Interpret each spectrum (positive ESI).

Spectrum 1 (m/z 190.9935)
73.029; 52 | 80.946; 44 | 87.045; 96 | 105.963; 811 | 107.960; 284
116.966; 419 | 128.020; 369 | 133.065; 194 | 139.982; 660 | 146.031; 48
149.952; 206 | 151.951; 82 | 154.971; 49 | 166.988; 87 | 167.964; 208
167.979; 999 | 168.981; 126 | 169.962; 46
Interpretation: Likely inorganic or metal-containing ion. Retention time: 3.1 min.

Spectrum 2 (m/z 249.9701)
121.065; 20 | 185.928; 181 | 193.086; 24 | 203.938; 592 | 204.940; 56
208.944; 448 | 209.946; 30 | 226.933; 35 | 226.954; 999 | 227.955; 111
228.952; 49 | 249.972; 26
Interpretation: Likely inorganic or metal-containing ion. Retention time: 3.1 min.

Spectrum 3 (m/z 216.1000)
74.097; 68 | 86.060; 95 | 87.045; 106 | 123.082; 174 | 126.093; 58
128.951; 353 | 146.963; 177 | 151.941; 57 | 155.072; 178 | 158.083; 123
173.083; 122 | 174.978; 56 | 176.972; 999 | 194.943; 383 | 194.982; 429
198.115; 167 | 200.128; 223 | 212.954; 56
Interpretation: Composition C11H15NNaO2+; not identified further. Another ion of the same compound would help confirm this. Much of the strong signal is not assigned to this ion. Retention time: 3.3 min.

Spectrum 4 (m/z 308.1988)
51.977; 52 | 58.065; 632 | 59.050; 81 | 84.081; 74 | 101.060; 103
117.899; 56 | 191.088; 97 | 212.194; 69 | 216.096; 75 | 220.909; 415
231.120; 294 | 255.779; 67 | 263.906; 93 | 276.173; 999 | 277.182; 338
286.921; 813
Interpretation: Mass differences fit CH4O to 276.173. Retention time: 3.2 min.

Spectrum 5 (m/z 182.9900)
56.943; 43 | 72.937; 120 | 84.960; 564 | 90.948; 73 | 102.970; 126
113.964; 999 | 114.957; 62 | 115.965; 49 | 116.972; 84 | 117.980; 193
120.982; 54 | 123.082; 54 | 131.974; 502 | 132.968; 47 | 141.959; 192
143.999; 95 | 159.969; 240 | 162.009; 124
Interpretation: Likely inorganic or metal-containing ion. Retention time: 3.1 min.

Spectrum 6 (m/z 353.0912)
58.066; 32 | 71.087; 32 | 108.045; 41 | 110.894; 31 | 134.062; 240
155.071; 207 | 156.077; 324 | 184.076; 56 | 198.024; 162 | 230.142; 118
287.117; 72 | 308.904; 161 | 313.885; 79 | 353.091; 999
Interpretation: Tentatively COc1cc(NS(=O)(=O)c2ccc(NC(C)=O)cc2)nc(OC)n1 or a related isomer (C14H16N4O5S, [M+H]+). Likely class: Benzene and substituted derivatives. A better scan would help confirm this. Retention time: 3.1 min.
Peak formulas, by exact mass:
  m/z 58.066 C3H8N+
  m/z 71.087 C5H11+
  m/z 108.045 C6H6NO+
  m/z 155.071 C8H11O3+
  m/z 156.077 C6H10N3O2+
  m/z 198.024 C11H6N2S+•
  m/z 353.091 C14H17N4O5S+ (precursor)
Ranked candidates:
  COc1cc(NS(=O)(=O)c2ccc(NC(C)=O)cc2)nc(OC)n1 as [M+H]+: 0.29
  N4-Acetylsulfadimethoxine, COc1cc(OC)nc(NS(=O)(=O)c2ccc(NC(C)=O)cc2)n1 as [M+H]+: 0.11
  sulfanitran, CC(=O)Nc1ccc(S(=O)(=O)Nc2ccc([N+](=O)[O-])cc2)cc1 as [M+NH4]+: 0.06
  N4-Acetylsulfadoxine, COc1ncnc(NS(=O)(=O)c2ccc(NC(C)=O)cc2)c1OC as [M+H]+: 0.05
  other: 0.49

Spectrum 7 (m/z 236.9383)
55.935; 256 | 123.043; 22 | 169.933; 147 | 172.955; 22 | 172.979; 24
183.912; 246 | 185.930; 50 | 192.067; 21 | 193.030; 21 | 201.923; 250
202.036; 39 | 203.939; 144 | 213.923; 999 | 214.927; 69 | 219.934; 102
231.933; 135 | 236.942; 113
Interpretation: Likely inorganic or metal-containing ion. Retention time: 3.1 min.

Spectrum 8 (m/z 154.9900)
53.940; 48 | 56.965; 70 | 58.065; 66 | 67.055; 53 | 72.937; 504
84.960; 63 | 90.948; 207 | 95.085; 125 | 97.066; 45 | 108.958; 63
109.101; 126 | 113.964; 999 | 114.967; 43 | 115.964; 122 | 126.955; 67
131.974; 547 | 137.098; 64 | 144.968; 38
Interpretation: Likely inorganic or metal-containing ion. Retention time: 3.1 min.

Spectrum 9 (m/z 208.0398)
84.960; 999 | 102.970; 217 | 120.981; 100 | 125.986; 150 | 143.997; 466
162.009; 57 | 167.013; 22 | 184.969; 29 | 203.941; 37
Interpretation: Reads as calcium adduct ion (CaC7H10N3O2+). Retention time: 3.1 min.

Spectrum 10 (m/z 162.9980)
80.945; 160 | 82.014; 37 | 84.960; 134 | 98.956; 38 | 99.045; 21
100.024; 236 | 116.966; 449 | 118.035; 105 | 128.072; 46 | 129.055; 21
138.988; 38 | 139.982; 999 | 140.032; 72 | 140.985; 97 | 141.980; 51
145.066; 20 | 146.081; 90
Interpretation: Likely inorganic or metal-containing ion. A better scan would help confirm this. Retention time: 3.2 min.

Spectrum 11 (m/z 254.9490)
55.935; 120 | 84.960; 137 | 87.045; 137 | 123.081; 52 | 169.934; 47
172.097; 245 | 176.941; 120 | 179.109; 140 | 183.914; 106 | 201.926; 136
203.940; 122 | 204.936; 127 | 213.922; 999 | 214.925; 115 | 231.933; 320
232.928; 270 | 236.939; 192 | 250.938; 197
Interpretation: Likely inorganic or metal-containing ion. Retention time: 3.2 min.

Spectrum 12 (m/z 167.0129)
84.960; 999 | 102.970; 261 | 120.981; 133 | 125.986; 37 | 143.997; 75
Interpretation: Likely inorganic or metal-containing ion. Retention time: 3.2 min.

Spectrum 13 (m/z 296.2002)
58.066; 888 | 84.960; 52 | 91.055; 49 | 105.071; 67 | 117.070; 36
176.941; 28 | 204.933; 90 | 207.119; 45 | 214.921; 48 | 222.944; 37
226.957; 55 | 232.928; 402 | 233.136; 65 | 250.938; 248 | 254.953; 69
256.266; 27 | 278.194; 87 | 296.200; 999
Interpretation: Not annotated. Retention time: 3.1 min.

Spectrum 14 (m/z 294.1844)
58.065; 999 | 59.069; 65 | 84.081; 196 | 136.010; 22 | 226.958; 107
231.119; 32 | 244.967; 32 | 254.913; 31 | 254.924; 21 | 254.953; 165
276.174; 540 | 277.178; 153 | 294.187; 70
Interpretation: Tentative composition C20H24NO+. A better scan would help confirm this. Retention time: 3.3 min.
Peak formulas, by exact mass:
  m/z 58.065 C3H8N+
  m/z 84.081 C5H10N+
  m/z 276.174 C20H22N+
  m/z 294.187 C20H24NO+ (precursor)

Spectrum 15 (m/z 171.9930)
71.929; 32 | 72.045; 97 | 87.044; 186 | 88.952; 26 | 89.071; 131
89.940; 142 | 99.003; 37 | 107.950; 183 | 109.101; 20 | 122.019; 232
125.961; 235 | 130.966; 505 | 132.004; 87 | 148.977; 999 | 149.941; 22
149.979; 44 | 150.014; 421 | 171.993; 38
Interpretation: Likely inorganic or metal-containing ion. Retention time: 3.1 min.

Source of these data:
Acquired on: Q Exactive
Preparation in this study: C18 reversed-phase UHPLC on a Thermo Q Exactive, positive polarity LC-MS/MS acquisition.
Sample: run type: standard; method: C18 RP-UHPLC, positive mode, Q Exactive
Title: ONR HumanStudy
Keywords: Sleep
Repository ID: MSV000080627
